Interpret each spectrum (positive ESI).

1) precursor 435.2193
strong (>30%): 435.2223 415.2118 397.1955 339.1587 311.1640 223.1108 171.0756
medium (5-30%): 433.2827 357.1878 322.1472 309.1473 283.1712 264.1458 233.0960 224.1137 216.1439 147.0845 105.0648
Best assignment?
[M+H]+ of C24H31FO6; a weak lead is Triamcinolone acetonide, CC1(C)OC2CC3C4CCC5=CC(=O)C=CC5(C)C4(F)C(O)CC3(C)C2(C(=O)CO)O1 or something close to it. Estimated probability 0.55. Elutes at 4.3 min.
Chance of each structure for C24H31FO6 [M+H]+: Triamcinolone acetonide, CC1(C)OC2CC3C4CCC5=CC(=O)C=CC5(C)C4(F)C(O)CC3(C)C2(C(=O)CO)O1 (0.18); none of these (0.82)
Peak assignments: 223.1108 = C16H15O+; 283.1712 = C16H24FO3+; 309.1473 = C17H22FO4+; 357.1878 = C22H26FO3+ (loss of C2H6O3); 415.2118 = C24H31O6+ (loss of HF); 435.2223 = C24H32FO6+ (precursor)

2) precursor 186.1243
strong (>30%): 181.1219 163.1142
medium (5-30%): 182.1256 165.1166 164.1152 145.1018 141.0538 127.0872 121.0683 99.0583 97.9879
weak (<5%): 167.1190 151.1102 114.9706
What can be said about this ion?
Fragments with one fitting formula: 127.0872 C6H11N2O+. Elutes at 4.0 min.

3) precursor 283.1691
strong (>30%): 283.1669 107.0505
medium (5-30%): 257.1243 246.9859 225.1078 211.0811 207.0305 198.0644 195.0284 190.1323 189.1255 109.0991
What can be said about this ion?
Tentative composition C19H23O2+. A better scan would help confirm this. Elutes at 3.8 min.

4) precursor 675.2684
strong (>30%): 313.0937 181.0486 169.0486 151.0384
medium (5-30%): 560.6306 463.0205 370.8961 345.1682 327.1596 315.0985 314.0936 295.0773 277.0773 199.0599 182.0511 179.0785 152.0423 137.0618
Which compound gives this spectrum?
[M+H]+ of C34H42O14; a weak lead is COc1cc(CC(CO)C(CO)Cc2ccc(OC3OC(COC(=O)c4ccc(O)c(OC)c4)C(O)C(O)C3O)c(OC)c2)ccc1O or something close to it. Likely class: Lignan glycosides. Estimated probability 0.52. Elutes at 3.7 min.
Chance of each structure for C34H42O14 [M+H]+: COc1cc(CC(CO)C(CO)Cc2ccc(OC3OC(COC(=O)c4ccc(O)c(OC)c4)C(O)C(O)C3O)c(OC)c2)ccc1O (0.44); none of these (0.56)
Peak assignments: 151.0384 = C8H7O3+; 169.0486 = C8H9O4+; 181.0486 = C9H9O4+; 199.0599 = C9H11O5+; 277.0773 = C7H17O11+; 295.0773 = C21H11O2+; 313.0937 = C14H17O8+; 314.0936 = C21H14O3+•; 327.1596 = C20H23O4+; 345.1682 = C20H25O5+

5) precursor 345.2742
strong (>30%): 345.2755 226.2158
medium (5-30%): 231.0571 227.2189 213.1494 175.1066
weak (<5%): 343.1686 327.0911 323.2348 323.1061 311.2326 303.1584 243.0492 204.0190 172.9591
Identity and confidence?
Tentative composition C18H37N2O4+. Estimated probability 0.53. Elutes at 4.6 min.
Chance of each structure for C18H36N2O4 [M+H]+: CCCCCCCCCCCC(=O)NCCN(CCO)CC(=O)O (0.35); none of these (0.65)
Peak assignments: 175.1066 = C7H15N2O3+; 213.1494 = C12H21O3+; 226.2158 = C14H28NO+; 345.2755 = C18H37N2O4+ (precursor)

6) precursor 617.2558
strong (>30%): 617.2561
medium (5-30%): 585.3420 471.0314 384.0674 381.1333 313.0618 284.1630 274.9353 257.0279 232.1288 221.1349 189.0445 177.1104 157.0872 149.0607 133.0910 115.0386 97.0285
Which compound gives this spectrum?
Tentative composition C30H42NaO12+. A better scan would help confirm this. Elutes at 3.8 min.

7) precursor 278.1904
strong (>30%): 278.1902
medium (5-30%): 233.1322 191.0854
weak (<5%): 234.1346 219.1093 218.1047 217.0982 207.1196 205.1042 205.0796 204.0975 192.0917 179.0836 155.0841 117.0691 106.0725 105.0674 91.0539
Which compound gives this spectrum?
Composition C20H24N+; not identified further. A better scan would help confirm this. Estimated probability 0.97. Elutes at 4.2 min.
Peak assignments: 91.0539 = C7H7+; 117.0691 = C9H9+; 191.0854 = C15H11+ (loss of C5H13N); 233.1322 = C18H17+ (loss of C2H7N); 278.1902 = C20H24N+ (precursor)

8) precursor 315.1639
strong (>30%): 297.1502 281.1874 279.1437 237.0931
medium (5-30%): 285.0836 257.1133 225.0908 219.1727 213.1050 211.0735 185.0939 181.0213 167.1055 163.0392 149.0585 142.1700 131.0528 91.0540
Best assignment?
Precursor loses 2 H2O to 279.1437. Fragments with one fitting formula: 91.0540 C7H7+. Elutes at 3.6 min.

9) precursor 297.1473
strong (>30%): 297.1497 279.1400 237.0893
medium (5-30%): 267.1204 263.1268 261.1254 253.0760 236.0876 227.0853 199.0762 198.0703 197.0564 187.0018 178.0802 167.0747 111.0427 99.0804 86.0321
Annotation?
C19H21O3+; most likely C19H20O3 as [M+H]+. No structure assigned. Elutes at 4.0 min.

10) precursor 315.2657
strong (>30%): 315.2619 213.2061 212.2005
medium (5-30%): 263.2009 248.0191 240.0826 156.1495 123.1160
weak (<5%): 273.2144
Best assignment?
Tentatively 2-[3-(decanoylamino)propyl-dimethylazaniumyl]acetate, CCCCCCCCCC(=O)NCCC[N+](C)(C)CC(=O)[O-] (C17H34N2O3, [M+H]+). Estimated probability 0.52. Elutes at 4.1 min.
Chance of each structure for C17H34N2O3 [M+H]+: 2-[3-(decanoylamino)propyl-dimethylazaniumyl]acetate, CCCCCCCCCC(=O)NCCC[N+](C)(C)CC(=O)[O-] (0.52); none of these (0.48)
Peak assignments: 123.1160 = C9H15+; 212.2005 = C13H26NO+; 315.2619 = C17H35N2O3+ (precursor)

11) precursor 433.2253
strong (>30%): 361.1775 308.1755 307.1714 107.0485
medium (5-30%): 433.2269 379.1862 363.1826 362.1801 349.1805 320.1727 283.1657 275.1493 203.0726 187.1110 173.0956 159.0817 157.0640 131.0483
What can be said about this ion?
Tentative composition C24H33O7+. A better scan would help confirm this. Elutes at 3.8 min.

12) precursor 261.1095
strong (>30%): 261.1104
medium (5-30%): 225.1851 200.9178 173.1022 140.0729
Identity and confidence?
Tentative composition C13H18NaO4+. A better scan would help confirm this. Elutes at 4.1 min.

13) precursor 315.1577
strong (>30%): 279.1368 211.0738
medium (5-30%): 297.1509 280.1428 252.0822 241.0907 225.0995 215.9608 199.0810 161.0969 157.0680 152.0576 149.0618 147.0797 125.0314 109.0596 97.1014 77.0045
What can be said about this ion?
C19H23O4+; most likely C19H22O4 as [M+H]+. No structure assigned. Estimated probability 0.73. Elutes at 3.6 min.
Peak assignments: 97.1014 = C7H13+; 147.0797 = C10H11O+; 161.0969 = C11H13O+; 211.0738 = C14H11O2+; 279.1368 = C19H19O2+ (loss of 2 H2O)

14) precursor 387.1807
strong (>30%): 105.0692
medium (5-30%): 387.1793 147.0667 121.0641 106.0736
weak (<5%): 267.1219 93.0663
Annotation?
Tentatively Cc1ccc(C2OC3COC(c4ccc(C)cc4)OC3C(C(O)CO)O2)cc1 (C22H26O6, [M+H]+). Estimated probability 0.51. Elutes at 4.8 min.
Chance of each structure for C22H26O6 [M+H]+: Cc1ccc(C2OC3COC(c4ccc(C)cc4)OC3C(C(O)CO)O2)cc1 (0.51); Cc1ccc(C2OCC(C3OC(c4ccc(C)cc4)OC3C(O)CO)O2)cc1 (0.05); Cc1ccc(C2OCC(C(O)C(O)C3COC(c4ccc(C)cc4)O3)O2)cc1 (0.04); none of these (0.40)
Peak assignments: 105.0692 = C8H9+; 121.0641 = C8H9O+; 387.1793 = C22H27O6+ (precursor)

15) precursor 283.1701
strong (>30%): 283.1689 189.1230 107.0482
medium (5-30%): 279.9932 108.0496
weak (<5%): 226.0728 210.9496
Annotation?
Composition C19H23O2+; not identified further. A better scan would help confirm this. Estimated probability 0.93. Elutes at 4.5 min.
Peak assignments: 107.0482 = C7H7O+; 283.1689 = C19H23O2+ (precursor)

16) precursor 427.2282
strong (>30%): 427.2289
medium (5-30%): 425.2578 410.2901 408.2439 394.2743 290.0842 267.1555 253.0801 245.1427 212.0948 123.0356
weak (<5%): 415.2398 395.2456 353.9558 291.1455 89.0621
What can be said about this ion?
Composition C20H36NaO8+; not identified further. This ion alone may not settle the call. Elutes at 4.3 min.

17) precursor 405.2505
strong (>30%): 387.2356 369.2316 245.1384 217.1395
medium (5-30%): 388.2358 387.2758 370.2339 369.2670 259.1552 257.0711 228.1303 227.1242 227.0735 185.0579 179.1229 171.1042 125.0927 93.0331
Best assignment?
Composition C20H37O8+; not identified further. A better scan would help confirm this. Elutes at 4.3 min.

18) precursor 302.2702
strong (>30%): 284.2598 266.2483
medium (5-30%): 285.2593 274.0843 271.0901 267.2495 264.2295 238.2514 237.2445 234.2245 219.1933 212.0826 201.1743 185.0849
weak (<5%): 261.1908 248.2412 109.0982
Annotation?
Tentative composition C17H36NO3+. A better scan would help confirm this. Estimated probability 0.89. Elutes at 4.6 min.
Chance of each structure for C17H35NO3 [M+H]+: 2-dodecyl-5-(hydroxymethyl)pyrrolidine-3,4-diol, CCCCCCCCCCCCC1NC(CO)C(O)C1O (0.04); 2-(hydroxymethyl)-6-undecylpiperidine-3,4-diol, CCCCCCCCCCCC1CC(O)C(O)C(CO)N1 (0.04); 2-dodecylpiperidine-3,4,5-triol, CCCCCCCCCCCCC1NCC(O)C(O)C1O (0.04); 2-(1-hydroxytridecyl)pyrrolidine-3,4-diol, CCCCCCCCCCCCC(O)C1NCC(O)C1O (0.03); none of these (0.85)
Peak assignments: 238.2514 = C16H32N+ (loss of CH2O2 + H2O); 266.2483 = C17H32NO+ (loss of 2 H2O); 284.2598 = C17H34NO2+ (loss of H2O)

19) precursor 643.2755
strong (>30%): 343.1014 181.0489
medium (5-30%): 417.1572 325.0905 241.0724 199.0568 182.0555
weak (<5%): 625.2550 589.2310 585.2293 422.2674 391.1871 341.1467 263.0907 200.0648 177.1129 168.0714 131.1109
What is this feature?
C34H43O12+; most likely C34H42O12 as [M+H]+. No structure assigned. Likely class: Tannins. Estimated probability 0.89. Elutes at 4.2 min.
Chance of each structure for C34H42O12 [M+H]+: COc1cc(C(=O)OCC2OC(OC(CCCCc3ccc(O)cc3)CCc3ccc(O)cc3)C(O)C(O)C2O)cc(OC)c1O (in silico) (0.14); COc1cc(C(=O)OCC2OC(Oc3ccc(CCCCC(O)CCc4ccc(O)cc4)cc3)C(O)C(O)C2O)cc(OC)c1O (in silico) (0.03); none of these (0.83)
Peak assignments: 181.0489 = C9H9O4+; 325.0905 = C15H17O8+; 343.1014 = C15H19O9+; 391.1871 = C25H27O4+; 417.1572 = C22H25O8+

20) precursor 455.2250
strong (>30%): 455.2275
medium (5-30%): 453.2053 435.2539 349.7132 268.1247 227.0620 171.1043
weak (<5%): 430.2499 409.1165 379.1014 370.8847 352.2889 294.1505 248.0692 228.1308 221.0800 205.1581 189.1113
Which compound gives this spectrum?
Tentative composition C21H36NaO9+. This ion alone may not settle the call. Elutes at 4.4 min.

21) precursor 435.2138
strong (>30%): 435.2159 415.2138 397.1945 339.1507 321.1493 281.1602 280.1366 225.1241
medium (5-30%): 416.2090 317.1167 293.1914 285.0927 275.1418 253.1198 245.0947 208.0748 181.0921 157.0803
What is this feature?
Composition C24H32FO6+; not identified further. A better scan would help confirm this. Much of the strong signal is not assigned to this ion. Elutes at 4.3 min.

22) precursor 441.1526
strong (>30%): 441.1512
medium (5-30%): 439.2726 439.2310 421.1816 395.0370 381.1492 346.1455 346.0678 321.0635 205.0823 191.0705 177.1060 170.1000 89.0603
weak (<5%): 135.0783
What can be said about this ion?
Tentative composition C22H26NaO8+. A better scan would help confirm this. Elutes at 3.8 min.

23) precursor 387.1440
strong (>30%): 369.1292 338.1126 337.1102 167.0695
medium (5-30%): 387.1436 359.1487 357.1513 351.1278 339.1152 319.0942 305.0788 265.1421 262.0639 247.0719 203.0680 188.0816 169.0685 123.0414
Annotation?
Tentative composition C21H23O7+. Elutes at 3.8 min.

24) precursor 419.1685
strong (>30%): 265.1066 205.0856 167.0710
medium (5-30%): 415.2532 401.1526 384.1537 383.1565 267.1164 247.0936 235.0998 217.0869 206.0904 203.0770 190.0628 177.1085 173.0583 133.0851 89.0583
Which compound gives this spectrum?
Tentatively syringaresinol, COc1cc(C2OCC3C(c4cc(OC)c(O)c(OC)c4)OCC23)cc(OC)c1O (C22H26O8, [M+H]+). Likely class: Furanoid lignans. Estimated probability 0.61. Elutes at 3.8 min.
Chance of each structure: syringaresinol, COc1cc(C2OCC3C(c4cc(OC)c(O)c(OC)c4)OCC23)cc(OC)c1O as [M+H]+ (0.61); COc1cc(C2OC(c3cc(OC)c(O)c(OC)c3)C(CO)C2CO)cc(OC)c1O as [M+H-H2O]+ (0.05); none of these (0.34)
Peak assignments: 133.0851 = C6H13O3+; 167.0710 = C9H11O3+; 173.0583 = C11H9O2+; 190.0628 = C11H10O3+•; 205.0856 = C12H13O3+; 217.0869 = C13H13O3+; 265.1066 = C14H17O5+; 267.1164 = C21H15+; 384.1537 = C22H24O6+•

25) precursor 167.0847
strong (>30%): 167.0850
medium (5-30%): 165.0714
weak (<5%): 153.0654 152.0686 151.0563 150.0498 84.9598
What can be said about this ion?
Tentative composition C13H11+. A better scan would help confirm this. Elutes at 3.7 min.

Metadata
Organism: Homo sapiens
Mass spectrometer: maXis
Preparation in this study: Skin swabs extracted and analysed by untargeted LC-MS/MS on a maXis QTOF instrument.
Clinical group: healthy
Material: skin swab
Study: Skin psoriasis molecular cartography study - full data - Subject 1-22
